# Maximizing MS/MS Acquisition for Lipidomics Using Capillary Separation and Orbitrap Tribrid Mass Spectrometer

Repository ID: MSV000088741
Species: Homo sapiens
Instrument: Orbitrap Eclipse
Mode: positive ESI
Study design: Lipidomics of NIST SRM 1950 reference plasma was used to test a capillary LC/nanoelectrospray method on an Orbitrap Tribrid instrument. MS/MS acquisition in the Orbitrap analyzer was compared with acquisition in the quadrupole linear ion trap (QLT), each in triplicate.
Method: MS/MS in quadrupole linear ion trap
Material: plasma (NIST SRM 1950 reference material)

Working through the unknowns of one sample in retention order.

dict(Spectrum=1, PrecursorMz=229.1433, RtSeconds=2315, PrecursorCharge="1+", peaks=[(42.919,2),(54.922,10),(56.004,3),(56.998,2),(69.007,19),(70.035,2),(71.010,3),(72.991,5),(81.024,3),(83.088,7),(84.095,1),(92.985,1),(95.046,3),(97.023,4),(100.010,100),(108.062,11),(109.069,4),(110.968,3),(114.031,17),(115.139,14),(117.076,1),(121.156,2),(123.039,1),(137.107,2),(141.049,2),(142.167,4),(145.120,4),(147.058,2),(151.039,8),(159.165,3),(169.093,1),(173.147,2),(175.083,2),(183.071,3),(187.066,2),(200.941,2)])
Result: Ion formula C12H21O4+; adduct and structure open. This ion alone may not settle the call. Much of the strong signal is not assigned to this ion.

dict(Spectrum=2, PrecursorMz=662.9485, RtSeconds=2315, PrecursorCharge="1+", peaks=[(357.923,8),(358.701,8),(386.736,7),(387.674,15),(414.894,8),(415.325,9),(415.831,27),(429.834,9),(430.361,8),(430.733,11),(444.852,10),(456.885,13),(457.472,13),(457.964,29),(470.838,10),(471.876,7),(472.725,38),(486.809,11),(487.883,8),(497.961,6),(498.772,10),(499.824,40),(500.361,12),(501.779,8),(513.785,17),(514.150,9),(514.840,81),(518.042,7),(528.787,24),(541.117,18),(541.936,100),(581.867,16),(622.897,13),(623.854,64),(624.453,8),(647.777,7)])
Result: Likely inorganic or metal-containing ion.

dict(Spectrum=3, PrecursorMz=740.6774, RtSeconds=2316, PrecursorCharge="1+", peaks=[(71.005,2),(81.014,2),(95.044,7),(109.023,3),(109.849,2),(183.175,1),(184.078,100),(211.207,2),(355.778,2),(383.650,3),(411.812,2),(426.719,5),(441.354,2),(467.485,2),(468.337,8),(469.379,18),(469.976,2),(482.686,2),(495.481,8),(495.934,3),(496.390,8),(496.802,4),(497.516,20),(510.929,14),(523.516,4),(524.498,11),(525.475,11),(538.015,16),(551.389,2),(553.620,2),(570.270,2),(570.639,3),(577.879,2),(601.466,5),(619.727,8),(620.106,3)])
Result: Tentative composition C45H90NO6+. Much of the strong signal is not assigned to this ion.

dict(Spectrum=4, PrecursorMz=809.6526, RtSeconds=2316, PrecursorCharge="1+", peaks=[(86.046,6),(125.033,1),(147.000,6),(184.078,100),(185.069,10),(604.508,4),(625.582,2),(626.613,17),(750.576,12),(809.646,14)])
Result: Tentative composition C47H90N2O6P+. Much of the strong signal is not assigned to this ion.

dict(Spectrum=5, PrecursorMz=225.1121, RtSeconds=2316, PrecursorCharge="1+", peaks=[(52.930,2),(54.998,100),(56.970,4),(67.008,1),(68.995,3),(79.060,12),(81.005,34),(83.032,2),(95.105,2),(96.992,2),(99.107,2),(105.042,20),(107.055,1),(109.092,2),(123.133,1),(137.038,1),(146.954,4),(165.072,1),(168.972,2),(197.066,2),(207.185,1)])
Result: Ion formula C12H17O4+; adduct and structure open. A better scan would help confirm this. Much of the strong signal is not assigned to this ion.

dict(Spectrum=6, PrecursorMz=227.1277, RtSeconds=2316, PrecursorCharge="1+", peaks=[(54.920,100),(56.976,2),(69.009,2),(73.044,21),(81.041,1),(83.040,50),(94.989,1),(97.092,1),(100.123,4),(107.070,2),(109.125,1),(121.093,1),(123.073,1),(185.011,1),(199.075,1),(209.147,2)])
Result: Ion formula C12H19O4+; adduct and structure open. A better scan would help confirm this. Much of the strong signal is not assigned to this ion.

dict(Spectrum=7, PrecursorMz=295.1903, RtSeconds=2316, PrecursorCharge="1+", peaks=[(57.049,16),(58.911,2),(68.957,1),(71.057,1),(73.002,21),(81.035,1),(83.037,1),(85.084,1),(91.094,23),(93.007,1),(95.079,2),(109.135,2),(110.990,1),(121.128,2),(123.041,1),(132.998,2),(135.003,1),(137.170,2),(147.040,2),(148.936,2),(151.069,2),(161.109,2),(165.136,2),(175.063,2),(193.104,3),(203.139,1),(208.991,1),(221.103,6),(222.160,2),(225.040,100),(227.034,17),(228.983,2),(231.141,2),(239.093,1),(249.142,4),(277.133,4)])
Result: Likely siloxane background ion. A better scan would help confirm this.

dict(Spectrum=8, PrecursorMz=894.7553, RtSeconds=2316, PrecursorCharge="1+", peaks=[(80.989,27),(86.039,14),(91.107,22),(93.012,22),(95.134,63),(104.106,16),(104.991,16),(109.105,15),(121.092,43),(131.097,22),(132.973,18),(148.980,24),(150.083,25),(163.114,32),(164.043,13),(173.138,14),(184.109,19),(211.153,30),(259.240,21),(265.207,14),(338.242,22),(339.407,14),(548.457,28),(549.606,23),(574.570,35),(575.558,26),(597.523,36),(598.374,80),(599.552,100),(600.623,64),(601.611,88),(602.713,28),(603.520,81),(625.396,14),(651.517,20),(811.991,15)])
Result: Ion formula C57H100NO6+; adduct and structure open.

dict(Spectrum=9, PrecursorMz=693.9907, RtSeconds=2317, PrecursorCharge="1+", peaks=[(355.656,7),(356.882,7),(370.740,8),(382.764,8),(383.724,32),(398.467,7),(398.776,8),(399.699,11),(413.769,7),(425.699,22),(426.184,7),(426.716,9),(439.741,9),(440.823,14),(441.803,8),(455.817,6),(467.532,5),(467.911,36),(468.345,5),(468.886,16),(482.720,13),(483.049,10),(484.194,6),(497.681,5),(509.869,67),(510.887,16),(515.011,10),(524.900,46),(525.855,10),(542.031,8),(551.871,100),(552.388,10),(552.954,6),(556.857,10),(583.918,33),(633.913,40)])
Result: Likely inorganic or metal-containing ion.

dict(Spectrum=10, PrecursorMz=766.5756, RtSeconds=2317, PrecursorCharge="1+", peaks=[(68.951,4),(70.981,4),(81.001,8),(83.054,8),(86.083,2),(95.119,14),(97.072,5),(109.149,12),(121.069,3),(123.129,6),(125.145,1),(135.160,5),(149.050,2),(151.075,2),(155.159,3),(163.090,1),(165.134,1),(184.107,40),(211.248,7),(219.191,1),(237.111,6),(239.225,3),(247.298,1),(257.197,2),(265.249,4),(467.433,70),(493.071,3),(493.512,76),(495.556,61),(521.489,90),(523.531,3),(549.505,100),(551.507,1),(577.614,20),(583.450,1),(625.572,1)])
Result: Tentative composition C44H81NO7P+. A better scan would help confirm this.

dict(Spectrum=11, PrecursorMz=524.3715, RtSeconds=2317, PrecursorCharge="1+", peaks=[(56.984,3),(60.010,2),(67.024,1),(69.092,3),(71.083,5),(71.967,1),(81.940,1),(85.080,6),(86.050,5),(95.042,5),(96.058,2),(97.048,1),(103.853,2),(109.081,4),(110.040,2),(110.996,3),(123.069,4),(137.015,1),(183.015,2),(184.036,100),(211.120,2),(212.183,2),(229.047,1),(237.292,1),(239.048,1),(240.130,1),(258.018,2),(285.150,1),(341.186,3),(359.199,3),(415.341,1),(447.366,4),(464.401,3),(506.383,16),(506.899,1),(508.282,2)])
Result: Tentative composition C26H55NO7P+. Class: Glycerophospholipids.
Peak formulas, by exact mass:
- m/z 184.036 C4H11NO5P+

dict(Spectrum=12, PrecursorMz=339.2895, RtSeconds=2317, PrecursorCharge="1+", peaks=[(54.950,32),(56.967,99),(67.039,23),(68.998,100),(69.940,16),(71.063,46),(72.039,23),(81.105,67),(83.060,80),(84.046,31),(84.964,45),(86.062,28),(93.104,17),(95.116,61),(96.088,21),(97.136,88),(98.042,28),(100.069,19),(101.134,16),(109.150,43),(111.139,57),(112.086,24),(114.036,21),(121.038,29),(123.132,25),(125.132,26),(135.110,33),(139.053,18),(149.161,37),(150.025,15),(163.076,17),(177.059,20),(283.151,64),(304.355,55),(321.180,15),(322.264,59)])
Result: No formula scored well. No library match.

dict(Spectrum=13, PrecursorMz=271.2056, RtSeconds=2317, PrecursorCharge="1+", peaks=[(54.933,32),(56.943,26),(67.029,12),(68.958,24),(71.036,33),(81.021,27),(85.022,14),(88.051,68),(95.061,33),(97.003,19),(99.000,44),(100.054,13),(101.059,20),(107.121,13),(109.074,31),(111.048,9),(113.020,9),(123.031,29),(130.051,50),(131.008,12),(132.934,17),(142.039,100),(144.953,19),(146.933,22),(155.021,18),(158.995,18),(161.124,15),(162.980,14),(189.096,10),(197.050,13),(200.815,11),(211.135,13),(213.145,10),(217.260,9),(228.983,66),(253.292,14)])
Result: No formula scored well. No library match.

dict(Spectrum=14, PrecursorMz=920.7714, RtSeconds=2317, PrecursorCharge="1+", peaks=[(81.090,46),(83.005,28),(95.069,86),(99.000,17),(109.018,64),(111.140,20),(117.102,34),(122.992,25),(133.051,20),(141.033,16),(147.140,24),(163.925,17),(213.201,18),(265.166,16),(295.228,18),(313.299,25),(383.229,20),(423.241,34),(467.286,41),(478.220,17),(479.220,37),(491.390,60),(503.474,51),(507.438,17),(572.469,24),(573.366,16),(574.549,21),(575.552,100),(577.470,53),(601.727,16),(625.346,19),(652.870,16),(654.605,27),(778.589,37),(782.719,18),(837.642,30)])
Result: Tentative composition C59H102NO6+.

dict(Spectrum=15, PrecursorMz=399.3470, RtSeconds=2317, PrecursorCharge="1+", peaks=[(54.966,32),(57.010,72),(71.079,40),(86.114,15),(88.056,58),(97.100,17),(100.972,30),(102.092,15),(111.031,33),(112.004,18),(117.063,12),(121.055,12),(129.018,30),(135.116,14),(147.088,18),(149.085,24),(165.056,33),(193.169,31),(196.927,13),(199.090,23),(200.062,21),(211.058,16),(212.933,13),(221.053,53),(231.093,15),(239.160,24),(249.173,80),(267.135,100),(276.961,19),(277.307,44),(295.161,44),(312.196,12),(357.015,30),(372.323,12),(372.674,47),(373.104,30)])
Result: No formula scored well. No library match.

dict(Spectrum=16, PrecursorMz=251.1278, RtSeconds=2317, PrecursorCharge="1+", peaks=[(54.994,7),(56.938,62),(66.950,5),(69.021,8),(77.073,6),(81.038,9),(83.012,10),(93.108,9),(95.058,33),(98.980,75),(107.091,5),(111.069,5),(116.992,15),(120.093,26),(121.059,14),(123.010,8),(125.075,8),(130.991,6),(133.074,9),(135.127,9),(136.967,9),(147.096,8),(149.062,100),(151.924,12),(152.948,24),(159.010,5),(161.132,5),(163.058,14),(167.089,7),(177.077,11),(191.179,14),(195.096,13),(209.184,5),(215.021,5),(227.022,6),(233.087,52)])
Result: Tentative composition C14H19O4+. Much of the strong signal is not assigned to this ion.
